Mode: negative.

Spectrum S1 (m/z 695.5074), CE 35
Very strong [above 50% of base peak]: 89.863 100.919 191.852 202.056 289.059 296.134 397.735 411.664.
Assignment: Reads as inorganic or metal-containing ion. RT = 5.9 min

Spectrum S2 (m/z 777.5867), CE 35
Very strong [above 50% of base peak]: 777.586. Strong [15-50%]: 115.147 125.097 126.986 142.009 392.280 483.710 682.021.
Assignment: Composition C46H81O9-; not identified further. A better scan would help confirm this. RT = 5.9 min

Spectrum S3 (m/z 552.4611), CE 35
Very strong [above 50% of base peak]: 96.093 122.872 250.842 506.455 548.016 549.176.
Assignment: Ion formula probably C33H62NO5-. Much of the strong signal is not assigned to this ion. RT = 5.9 min

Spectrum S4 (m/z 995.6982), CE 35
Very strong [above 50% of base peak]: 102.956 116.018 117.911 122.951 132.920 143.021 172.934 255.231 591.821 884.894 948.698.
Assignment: Ion formula probably C56H100O12P-. A better scan would help confirm this. Much of the strong signal is not assigned to this ion. RT = 5.9 min

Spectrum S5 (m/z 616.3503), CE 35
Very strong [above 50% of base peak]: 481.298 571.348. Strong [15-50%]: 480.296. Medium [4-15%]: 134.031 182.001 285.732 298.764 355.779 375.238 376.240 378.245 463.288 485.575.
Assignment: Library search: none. Candidate ion formulas, none certain: C34H50NO9- (76% of fragment height). RT = 6.0 min

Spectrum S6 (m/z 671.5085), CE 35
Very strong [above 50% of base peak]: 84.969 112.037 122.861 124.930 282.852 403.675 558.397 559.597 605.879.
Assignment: Reads as inorganic or metal-containing ion. RT = 6.0 min

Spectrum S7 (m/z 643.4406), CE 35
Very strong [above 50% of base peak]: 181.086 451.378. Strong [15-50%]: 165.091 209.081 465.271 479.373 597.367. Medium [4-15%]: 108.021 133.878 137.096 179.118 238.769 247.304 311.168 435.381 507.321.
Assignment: Ion formula probably C35H63O10-. RT = 6.0 min.
Peak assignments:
137.096 C9H13O-
165.091 C10H13O2-
181.086 C10H13O3-
209.081 C11H13O4-
311.168 C13H27O8-
435.381 C28H51O3-
451.378 C28H51O4-
465.271 C22H41O10-
479.373 C29H51O5-

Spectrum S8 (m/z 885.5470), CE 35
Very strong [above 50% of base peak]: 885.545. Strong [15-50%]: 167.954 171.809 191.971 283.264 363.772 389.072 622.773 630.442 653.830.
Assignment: Ion formula probably C47H82O13P-. RT = 6.0 min

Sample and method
Organism or sample type: Homo sapiens
Acquired on: Obitrap ID-X Tribrid
This injection: time: 2-10 days (fresh, pre-placement); decomposition stage: Fresh; method: HILIC, negative ESI, metabolomics; material: tibial bone; clinical group: deceased body donor
Project: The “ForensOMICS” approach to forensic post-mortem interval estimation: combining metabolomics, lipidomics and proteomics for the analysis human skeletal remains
